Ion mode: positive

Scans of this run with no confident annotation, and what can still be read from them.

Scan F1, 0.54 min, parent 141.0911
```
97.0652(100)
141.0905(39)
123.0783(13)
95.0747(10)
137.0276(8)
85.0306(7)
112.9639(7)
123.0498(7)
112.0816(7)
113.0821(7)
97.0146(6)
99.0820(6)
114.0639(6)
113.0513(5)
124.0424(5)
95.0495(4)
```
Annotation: Composition C8H13O2+; not identified further. A better scan would help confirm this. (p = 0.95).
Peaks: 95.0495 C6H7O+; 97.0652 C6H9O+; 141.0905 precursor

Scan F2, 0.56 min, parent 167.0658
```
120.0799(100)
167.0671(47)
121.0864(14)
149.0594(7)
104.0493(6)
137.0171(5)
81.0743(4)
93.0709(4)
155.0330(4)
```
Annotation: No annotation.

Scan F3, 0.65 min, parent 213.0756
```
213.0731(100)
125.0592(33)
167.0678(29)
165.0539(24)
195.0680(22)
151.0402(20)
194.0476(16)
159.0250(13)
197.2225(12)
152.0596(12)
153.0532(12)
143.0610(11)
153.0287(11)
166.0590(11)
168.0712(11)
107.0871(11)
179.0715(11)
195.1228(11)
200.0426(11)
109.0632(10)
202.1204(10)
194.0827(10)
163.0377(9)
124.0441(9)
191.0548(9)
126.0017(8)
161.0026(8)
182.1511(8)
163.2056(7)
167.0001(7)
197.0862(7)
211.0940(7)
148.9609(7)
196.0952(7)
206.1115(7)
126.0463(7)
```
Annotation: Low-mass fragments fit 153.0287 C6H5N2O3+, 143.0610 C9H7N2+.

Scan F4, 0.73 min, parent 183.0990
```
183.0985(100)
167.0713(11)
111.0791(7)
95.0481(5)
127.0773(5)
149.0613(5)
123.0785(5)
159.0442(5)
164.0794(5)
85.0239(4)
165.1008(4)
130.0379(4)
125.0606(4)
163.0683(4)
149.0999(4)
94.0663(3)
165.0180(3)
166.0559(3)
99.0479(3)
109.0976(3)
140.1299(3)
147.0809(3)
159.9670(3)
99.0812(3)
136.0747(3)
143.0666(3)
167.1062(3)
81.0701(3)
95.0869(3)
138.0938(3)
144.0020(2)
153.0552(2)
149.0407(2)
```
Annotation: Likely inorganic or metal-containing ion. A better scan would help confirm this. (p = 0.72)

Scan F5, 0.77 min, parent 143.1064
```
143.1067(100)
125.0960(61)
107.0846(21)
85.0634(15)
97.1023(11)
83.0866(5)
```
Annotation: Ion C8H15O2+, likely [M+H]+ of C8H14O2; structure open. A better scan would help confirm this. (p = 0.92).
Possible structures for C8H14O2 [M+H]+ (probability): 0.09 gamma-Octanolactone, CCCCC1CCC(=O)O1; 0.04 3,6-Octanedione, CCC(=O)CCC(=O)CC; 0.03 6-methylheptane-2,5-dione, CC(=O)CCC(=O)C(C)C; 0.03 3-methylheptane-2,6-dione, CC(=O)CCC(C)C(C)=O; 0.03 2,5-Octanedione, CCCC(=O)CCC(C)=O; 0.78 other
Peaks: 107.0846 C8H11+; 125.0960 C8H13O+; 143.1067 precursor

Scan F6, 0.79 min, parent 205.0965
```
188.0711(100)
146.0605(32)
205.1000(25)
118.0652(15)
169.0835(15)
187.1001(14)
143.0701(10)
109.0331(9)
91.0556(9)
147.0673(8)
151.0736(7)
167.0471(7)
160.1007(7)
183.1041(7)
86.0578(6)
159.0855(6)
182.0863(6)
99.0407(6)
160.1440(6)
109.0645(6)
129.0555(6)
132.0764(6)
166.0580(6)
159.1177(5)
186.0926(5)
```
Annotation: Ion C11H13N2O2+, likely [M+H]+ of C11H12N2O2; structure open. (p = 0.88).
Possible structures for C11H12N2O2 [M+H]+ (probability): 0.29 Tryptophan, NC(Cc1c[nH]c2ccccc12)C(=O)O; 0.06 2-(1H-indol-3-ylmethylamino)acetic acid, O=C(O)CNCc1c[nH]c2ccccc12; 0.65 other
Peaks: 109.0645 C7H9O+; 118.0652 C8H8N+; 146.0605 C9H8NO+; 188.0711 C11H10NO2+

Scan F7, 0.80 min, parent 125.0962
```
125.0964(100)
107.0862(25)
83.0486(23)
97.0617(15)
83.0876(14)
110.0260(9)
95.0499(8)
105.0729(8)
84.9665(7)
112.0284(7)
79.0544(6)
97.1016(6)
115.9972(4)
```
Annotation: Composition C8H13O+; not identified further. A better scan would help confirm this. (p = 0.97).
Possible structures for C8H12O [M+H]+ (probability): 0.29 2-butylfuran, CCCCc1ccco1; 0.09 2,3-Dimethyl-2-cyclohexen-1-one, CC1=C(C)C(=O)CCC1; 0.05 1-Acetyl-1-cyclohexene, CC(=O)C1=CCCCC1; 0.03 4-prop-2-enylcyclopenten-1-ol, C=CCC1CC=C(O)C1; 0.54 other
Peaks: 79.0544 C6H7+; 83.0486 C5H7O+; 95.0499 C6H7O+; 97.1016 C7H13+; 107.0862 C8H11+; 125.0964 precursor

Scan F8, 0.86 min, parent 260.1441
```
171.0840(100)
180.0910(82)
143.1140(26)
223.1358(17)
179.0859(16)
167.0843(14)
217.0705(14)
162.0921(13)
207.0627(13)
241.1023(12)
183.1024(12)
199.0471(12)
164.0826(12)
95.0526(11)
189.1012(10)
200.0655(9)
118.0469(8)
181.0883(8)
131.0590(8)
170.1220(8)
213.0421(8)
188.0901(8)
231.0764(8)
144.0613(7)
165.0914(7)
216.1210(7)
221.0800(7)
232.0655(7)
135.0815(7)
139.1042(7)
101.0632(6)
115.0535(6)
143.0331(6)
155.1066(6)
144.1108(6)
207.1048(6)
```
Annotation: Low-mass fragments fit 155.1066 C9H15O2+, 115.0535 C9H7+.

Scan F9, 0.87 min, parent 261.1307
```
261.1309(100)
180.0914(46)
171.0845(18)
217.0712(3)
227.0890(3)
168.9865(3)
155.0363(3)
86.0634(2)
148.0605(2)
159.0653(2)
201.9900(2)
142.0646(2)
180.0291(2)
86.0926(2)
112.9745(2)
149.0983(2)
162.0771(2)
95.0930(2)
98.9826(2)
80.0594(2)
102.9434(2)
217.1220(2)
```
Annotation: Composition C10H22NaO6+; not identified further. Another ion of the same compound would help confirm this.

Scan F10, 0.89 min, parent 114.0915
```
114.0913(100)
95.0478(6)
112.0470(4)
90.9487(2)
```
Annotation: Composition C6H12NO+; not identified further.

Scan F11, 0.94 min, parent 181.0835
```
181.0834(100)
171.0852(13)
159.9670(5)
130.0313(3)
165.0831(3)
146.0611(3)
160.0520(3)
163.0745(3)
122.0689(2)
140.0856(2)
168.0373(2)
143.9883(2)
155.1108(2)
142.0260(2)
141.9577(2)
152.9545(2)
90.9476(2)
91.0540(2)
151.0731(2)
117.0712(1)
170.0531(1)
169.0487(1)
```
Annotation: Ion formula probably C8H14NaO3+. A better scan would help confirm this.

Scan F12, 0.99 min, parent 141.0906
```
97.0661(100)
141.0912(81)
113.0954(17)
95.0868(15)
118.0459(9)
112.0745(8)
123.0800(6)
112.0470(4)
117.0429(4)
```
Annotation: Composition C8H13O2+; not identified further. A better scan would help confirm this.

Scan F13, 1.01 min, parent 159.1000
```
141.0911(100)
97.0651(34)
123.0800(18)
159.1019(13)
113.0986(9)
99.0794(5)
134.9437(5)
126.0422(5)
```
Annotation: Losses from the precursor: 2 H2O to 123.0800. Low-mass fragments fit 141.0911 C8H13O2+, 97.0651 C6H9O+.

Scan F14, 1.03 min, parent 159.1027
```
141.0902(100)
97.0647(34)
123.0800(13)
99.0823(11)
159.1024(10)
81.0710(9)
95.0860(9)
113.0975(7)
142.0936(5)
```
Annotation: Losses from the precursor: C2H4O2 to 99.0823. Low-mass fragments fit 97.0647 C6H9O+, 95.0860 C7H11+.

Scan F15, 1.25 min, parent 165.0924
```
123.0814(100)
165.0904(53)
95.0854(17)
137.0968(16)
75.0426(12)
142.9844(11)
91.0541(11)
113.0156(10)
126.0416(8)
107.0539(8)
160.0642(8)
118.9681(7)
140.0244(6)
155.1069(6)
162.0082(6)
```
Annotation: Losses from the precursor: CO to 137.0968, C2H2O to 123.0814. Low-mass fragments fit 95.0854 C7H11+, 91.0541 C7H7+.

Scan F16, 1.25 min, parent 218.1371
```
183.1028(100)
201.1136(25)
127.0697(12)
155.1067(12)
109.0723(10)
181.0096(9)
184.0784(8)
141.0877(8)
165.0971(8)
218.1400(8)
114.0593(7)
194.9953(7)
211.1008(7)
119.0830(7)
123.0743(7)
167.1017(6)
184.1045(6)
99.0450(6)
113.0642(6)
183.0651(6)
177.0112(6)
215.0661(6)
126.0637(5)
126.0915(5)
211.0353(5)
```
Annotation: Low-mass fragments fit 155.1067 C9H15O2+, 126.0915 C7H12NO+.
